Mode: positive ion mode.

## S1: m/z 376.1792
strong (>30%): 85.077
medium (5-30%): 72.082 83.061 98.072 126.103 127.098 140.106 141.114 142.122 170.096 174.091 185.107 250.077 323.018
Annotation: Low-mass fragments fit 170.096 C12H12N+, 141.114 C6H13N4+, 127.098 C5H11N4+, 126.103 C6H12N3+, 98.072 C4H8N3+, 85.077 C4H9N2+, 83.061 C4H7N2+, 72.082 C4H10N+. Retention 17.1 min.

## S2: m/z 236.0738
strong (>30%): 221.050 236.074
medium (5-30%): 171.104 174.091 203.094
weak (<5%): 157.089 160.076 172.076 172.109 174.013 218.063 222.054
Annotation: Tentatively 5-(dimethylamino)naphthalene-1-sulfinic acid, CN(C)c1cccc2c(S(=O)O)cccc12 (C12H13NO2S, [M+H]+). Likely class: Naphthalenes. Estimated probability 0.54. Retention 17.2 min.
Ranked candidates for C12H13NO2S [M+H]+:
- 5-(dimethylamino)naphthalene-1-sulfinic acid, CN(C)c1cccc2c(S(=O)O)cccc12: 0.54
- not listed: 0.46
Fragment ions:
- 157.089: C11H11N+•
- 160.076: C10H10NO+ loss of C2H4OS
- 172.076: C11H10NO+ loss of CH4OS
- 174.091: C11H12NO+ loss of CH2OS
- 221.050: C11H11NO2S+•
- 236.074: precursor

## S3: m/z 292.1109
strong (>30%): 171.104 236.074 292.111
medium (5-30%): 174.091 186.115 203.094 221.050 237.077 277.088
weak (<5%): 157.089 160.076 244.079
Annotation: Tentatively CC=NNS(=O)(=O)c1cccc2c(N(C)C)cccc12 (C14H17N3O2S, [M+H]+). Likely class: Naphthalenes. Estimated probability 0.57. Retention 17.6 min.
Ranked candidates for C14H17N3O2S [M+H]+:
- CC=NNS(=O)(=O)c1cccc2c(N(C)C)cccc12: 0.57
- not listed: 0.43
Fragment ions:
- 160.076: C10H10NO+
- 174.091: C11H12NO+
- 203.094: C12H13NO2+•
- 221.050: C11H11NO2S+•
- 236.074: C12H14NO2S+ loss of C2H4N2
- 277.088: C13H15N3O2S+•
- 292.111: precursor

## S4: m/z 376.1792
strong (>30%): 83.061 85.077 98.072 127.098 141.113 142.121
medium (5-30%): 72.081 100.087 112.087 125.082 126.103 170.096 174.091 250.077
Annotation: Low-mass fragments fit 170.096 C12H12N+, 141.113 C6H13N4+, 127.098 C5H11N4+, 126.103 C6H12N3+, 125.082 C5H9N4+, 112.087 C5H10N3+, 100.087 C4H10N3+, 98.072 C4H8N3+, 85.077 C4H9N2+, 83.061 C4H7N2+, 72.081 C4H10N+. Ranked ion formulas (unconfirmed): C18H26N5O2S+ (score 0.23, explains 100%). Retention 17.7 min.

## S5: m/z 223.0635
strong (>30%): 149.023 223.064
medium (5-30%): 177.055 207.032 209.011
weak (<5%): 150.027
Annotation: Reads as calcium adduct ion (CaC10H15O3+). Estimated probability 0.57. Retention 18.2 min.

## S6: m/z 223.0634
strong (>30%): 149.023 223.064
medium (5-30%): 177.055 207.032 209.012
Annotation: Reads as calcium adduct ion (CaC10H15O3+). Estimated probability 0.57. Retention 18.6 min.

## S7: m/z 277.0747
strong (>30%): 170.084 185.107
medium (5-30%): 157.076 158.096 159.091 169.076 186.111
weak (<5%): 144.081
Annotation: Reads as calcium adduct ion (CaC14H13N4+). Estimated probability 0.53. Retention 18.6 min.

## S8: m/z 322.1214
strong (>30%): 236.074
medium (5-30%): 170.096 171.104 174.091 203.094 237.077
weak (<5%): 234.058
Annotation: Tentative composition C15H20N3O3S+. Likely class: Naphthalenes. Estimated probability 0.69. Retention 19.0 min.
Fragment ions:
- 170.096: C12H12N+
- 174.091: C11H12NO+
- 203.094: C12H13NO2+•
- 234.058: C12H12NO2S+ loss of C3H8N2O
- 236.074: C12H14NO2S+ loss of C3H6N2O

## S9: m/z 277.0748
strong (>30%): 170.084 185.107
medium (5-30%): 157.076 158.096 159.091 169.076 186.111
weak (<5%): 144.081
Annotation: Reads as calcium adduct ion (CaC14H13N4+). Estimated probability 0.53. Retention 19.0 min.

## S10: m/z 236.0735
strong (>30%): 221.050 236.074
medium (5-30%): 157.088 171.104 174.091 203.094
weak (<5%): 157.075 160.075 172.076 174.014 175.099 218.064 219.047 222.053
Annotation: Tentatively 5-(dimethylamino)naphthalene-1-sulfinic acid, CN(C)c1cccc2c(S(=O)O)cccc12 (C12H13NO2S, [M+H]+). Likely class: Naphthalenes. Estimated probability 0.54. Retention 19.7 min.
Ranked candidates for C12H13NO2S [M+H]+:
- 5-(dimethylamino)naphthalene-1-sulfinic acid, CN(C)c1cccc2c(S(=O)O)cccc12: 0.54
- not listed: 0.46
Fragment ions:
- 160.075: C10H10NO+ loss of C2H4OS
- 172.076: C11H10NO+ loss of CH4OS
- 174.091: C11H12NO+ loss of CH2OS
- 203.094: C12H13NO2+•
- 218.064: C12H12NOS+ loss of H2O
- 219.047: C12H11O2S+ loss of NH3
- 221.050: C11H11NO2S+•
- 236.074: precursor

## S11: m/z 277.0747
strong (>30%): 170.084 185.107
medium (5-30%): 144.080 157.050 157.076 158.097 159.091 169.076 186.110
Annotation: Reads as calcium adduct ion (CaC14H13N4+). Estimated probability 0.53. Retention 20.5 min.

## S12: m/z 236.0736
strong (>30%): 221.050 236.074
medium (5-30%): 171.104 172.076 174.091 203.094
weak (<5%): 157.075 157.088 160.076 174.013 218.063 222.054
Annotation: Tentatively 5-(dimethylamino)naphthalene-1-sulfinic acid, CN(C)c1cccc2c(S(=O)O)cccc12 (C12H13NO2S, [M+H]+). Likely class: Naphthalenes. Estimated probability 0.54. Retention 20.9 min.
Ranked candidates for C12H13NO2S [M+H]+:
- 5-(dimethylamino)naphthalene-1-sulfinic acid, CN(C)c1cccc2c(S(=O)O)cccc12: 0.54
- not listed: 0.46
Fragment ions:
- 160.076: C10H10NO+ loss of C2H4OS
- 172.076: C11H10NO+ loss of CH4OS
- 174.091: C11H12NO+ loss of CH2OS
- 203.094: C12H13NO2+•
- 218.063: C12H12NOS+ loss of H2O
- 221.050: C11H11NO2S+•
- 236.074: precursor

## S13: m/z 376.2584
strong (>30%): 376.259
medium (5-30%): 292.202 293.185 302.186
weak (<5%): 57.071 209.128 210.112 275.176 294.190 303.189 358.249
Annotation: Likely CC(C)(C)C(=O)Nc1cc(NC(=O)C(C)(C)C)cc(NC(=O)C(C)(C)C)c1 (C21H33N3O3, [M+H]+). Likely class: Benzene and substituted derivatives. Estimated probability 0.76. Retention 21.1 min.
Ranked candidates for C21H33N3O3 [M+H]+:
- CC(C)(C)C(=O)Nc1cc(NC(=O)C(C)(C)C)cc(NC(=O)C(C)(C)C)c1: 0.76
- not listed: 0.24
Fragment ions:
- 57.071: C4H9+ (piece *C(C)(C)C)
- 209.128: C11H17N2O2+
- 275.176: C16H23N2O2+ (piece *c1cc(NC(=O)C(C)(C)C)cc(NC(=O)C(C)(C)C)c1)
- 302.186: C17H24N3O2+ loss of C4H10O
- 376.259: precursor

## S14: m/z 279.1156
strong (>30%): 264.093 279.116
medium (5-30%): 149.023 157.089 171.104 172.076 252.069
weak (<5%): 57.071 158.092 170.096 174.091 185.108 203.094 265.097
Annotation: Tentatively 5-(dimethylamino)-N,N-dimethylnaphthalene-1-sulfonamide, CN(C)c1cccc2c(S(=O)(=O)N(C)C)cccc12 or a related isomer (C14H18N2O2S, [M+H]+). Likely class: Naphthalenes. Estimated probability 0.50. Retention 21.2 min.
Ranked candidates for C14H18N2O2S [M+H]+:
- 5-(dimethylamino)-N,N-dimethylnaphthalene-1-sulfonamide, CN(C)c1cccc2c(S(=O)(=O)N(C)C)cccc12: 0.18
- 5-(dimethylamino)-N-ethylnaphthalene-1-sulfonamide, CCNS(=O)(=O)c1cccc2c(N(C)C)cccc12: 0.18
- not listed: 0.64
Fragment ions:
- 57.071: C4H9+
- 157.089: C11H11N+•
- 172.076: C11H10NO+
- 174.091: C11H12NO+
- 185.108: C12H13N2+ loss of C2H6O2S
- 264.093: C13H16N2O2S+•
- 279.116: precursor

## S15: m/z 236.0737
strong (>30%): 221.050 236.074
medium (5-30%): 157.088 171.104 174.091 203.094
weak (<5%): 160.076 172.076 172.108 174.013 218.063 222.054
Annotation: Tentatively 5-(dimethylamino)naphthalene-1-sulfinic acid, CN(C)c1cccc2c(S(=O)O)cccc12 (C12H13NO2S, [M+H]+). Likely class: Naphthalenes. Estimated probability 0.54. Retention 21.6 min.
Ranked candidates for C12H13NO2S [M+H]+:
- 5-(dimethylamino)naphthalene-1-sulfinic acid, CN(C)c1cccc2c(S(=O)O)cccc12: 0.54
- not listed: 0.46
Fragment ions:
- 160.076: C10H10NO+ loss of C2H4OS
- 172.076: C11H10NO+ loss of CH4OS
- 174.091: C11H12NO+ loss of CH2OS
- 203.094: C12H13NO2+•
- 218.063: C12H12NOS+ loss of H2O
- 221.050: C11H11NO2S+•
- 236.074: precursor

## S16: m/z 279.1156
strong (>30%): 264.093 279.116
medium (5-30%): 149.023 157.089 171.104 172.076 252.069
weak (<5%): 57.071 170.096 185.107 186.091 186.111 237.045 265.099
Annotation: C14H19N2O2S+; most likely C14H18N2O2S as [M+H]+. No structure assigned. Likely class: Naphthalenes. A better scan would help confirm this. Estimated probability 0.91. Retention 21.9 min.
Ranked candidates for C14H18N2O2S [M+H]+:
- 5-(dimethylamino)-N,N-dimethylnaphthalene-1-sulfonamide, CN(C)c1cccc2c(S(=O)(=O)N(C)C)cccc12: 0.19
- 5-(dimethylamino)-N-ethylnaphthalene-1-sulfonamide, CCNS(=O)(=O)c1cccc2c(N(C)C)cccc12: 0.16
- not listed: 0.65
Fragment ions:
- 57.071: C4H9+
- 157.089: C11H11N+•
- 170.096: C12H12N+
- 172.076: C11H10NO+
- 185.107: C12H13N2+ loss of C2H6O2S
- 186.091: C12H12NO+ loss of C2H7NOS
- 264.093: C13H16N2O2S+•
- 279.116: precursor

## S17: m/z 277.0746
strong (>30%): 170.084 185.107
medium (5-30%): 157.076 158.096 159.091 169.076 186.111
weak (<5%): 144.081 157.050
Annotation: Reads as calcium adduct ion (CaC14H13N4+). Estimated probability 0.53. Retention 21.9 min.

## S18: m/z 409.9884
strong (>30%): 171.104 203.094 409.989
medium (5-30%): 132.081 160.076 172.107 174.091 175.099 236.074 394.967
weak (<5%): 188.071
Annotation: C14H15Cl3N3O3S+; most likely C14H14Cl3N3O3S as [M+H]+. No structure assigned. Estimated probability 0.74. Retention 22.0 min.
Ranked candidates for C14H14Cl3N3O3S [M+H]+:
- CN(C)c1cccc2c(S(=O)(=O)NNC(=O)C(Cl)(Cl)Cl)cccc12 (in silico): 0.20
- not listed: 0.80
Fragment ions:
- 132.081: C9H10N+
- 160.076: C10H10NO+
- 174.091: C11H12NO+
- 188.071: C11H10NO2+
- 203.094: C12H13NO2+•
- 409.989: precursor

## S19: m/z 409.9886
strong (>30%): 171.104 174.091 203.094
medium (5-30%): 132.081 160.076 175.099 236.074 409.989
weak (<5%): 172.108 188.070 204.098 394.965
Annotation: C14H15Cl3N3O3S+; most likely C14H14Cl3N3O3S as [M+H]+. No structure assigned. Estimated probability 0.74. Retention 22.6 min.
Ranked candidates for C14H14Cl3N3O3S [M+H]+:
- CN(C)c1cccc2c(S(=O)(=O)NNC(=O)C(Cl)(Cl)Cl)cccc12 (in silico): 0.20
- not listed: 0.80
Fragment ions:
- 132.081: C9H10N+
- 160.076: C10H10NO+
- 174.091: C11H12NO+
- 188.070: C11H10NO2+
- 203.094: C12H13NO2+•
- 409.989: precursor

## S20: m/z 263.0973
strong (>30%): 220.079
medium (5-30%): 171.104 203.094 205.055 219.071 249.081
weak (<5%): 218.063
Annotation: Reads as calcium adduct ion (CaC16H17N+). Estimated probability 0.50. Retention 22.7 min.

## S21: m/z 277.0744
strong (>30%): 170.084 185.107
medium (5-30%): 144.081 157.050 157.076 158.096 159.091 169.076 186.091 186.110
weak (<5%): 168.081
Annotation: Reads as calcium adduct ion (CaC14H13N4+). Estimated probability 0.53. Retention 22.7 min.

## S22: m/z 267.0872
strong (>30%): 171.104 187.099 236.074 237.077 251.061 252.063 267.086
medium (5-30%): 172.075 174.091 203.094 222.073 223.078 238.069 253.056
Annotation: Tentative composition C13H16NO3S+. The selected precursor is its M+1 isotope peak. Estimated probability 0.59. Retention 23.2 min.

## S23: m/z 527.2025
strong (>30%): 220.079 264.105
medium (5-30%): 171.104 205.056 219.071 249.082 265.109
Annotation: Tentative composition C28H35N2O4S2+. Estimated probability 0.69. Retention 23.2 min.
Fragment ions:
- 219.071: C12H13NOS+•
- 220.079: C12H14NOS+
- 249.082: C13H15NO2S+•
- 264.105: C14H18NO2S+

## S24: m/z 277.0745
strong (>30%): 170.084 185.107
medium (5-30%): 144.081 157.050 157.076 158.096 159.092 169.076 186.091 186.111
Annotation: Ranked ion formulas (unconfirmed): C12H13N4O2S+ (score 0.83, explains 79%). The first would be C12H12N4O2S as [M+H]+. Under C12H13N4O2S+: fragment formulas: 185.107 C12H13N2+, 169.076 C11H9N2+, 159.092 C10H11N2+, 158.096 C11H12N+, 157.076 C10H9N2+, 144.081 C10H10N+. Retention 23.4 min.

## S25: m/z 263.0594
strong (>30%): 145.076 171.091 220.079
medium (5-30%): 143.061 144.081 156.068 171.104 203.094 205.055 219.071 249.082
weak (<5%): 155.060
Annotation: Precursor loses CO2 to 219.071. Low-mass fragments fit 145.076 C9H9N2+, 144.081 C10H10N+, 143.061 C9H7N2+. Retention 24.0 min.

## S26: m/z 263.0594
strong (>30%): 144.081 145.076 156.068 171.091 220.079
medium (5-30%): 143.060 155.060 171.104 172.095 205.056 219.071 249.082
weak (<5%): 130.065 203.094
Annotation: Precursor loses CO2 to 219.071. Low-mass fragments fit 145.076 C9H9N2+, 144.081 C10H10N+, 143.060 C9H7N2+. Retention 24.4 min.

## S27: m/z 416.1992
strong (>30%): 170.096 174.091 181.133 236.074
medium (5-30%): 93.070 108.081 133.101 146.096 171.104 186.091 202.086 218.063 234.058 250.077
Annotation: Tentative composition C22H30N3O3S+. Likely class: Naphthalenes. Estimated probability 0.82. Retention 24.4 min.
Fragment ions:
- 93.070: C7H9+
- 108.081: C7H10N+
- 133.101: C10H13+
- 146.096: C10H12N+
- 170.096: C12H12N+
- 174.091: C11H12NO+
- 181.133: C10H17N2O+
- 186.091: C12H12NO+
- 218.063: C12H12NOS+
- 234.058: C12H12NO2S+
- 236.074: C12H14NO2S+

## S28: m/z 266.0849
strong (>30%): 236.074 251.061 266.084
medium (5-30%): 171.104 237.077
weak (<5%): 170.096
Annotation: Ranked ion formulas (unconfirmed): C13H16NO3S+ (score 0.67, explains 62%). The first would be C13H15NO3S as [M+H]+. Under C13H16NO3S+: assigned ions: 236.074 C12H14NO2S+, 170.096 C12H12N+. Retention 24.6 min.

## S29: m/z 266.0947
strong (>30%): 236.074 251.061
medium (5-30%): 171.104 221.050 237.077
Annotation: Reads as metal adduct ion. Estimated probability 0.78. Retention 24.7 min.

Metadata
Source given for the study: environmental samples
Sample: method: carbonyl derivatization
Project: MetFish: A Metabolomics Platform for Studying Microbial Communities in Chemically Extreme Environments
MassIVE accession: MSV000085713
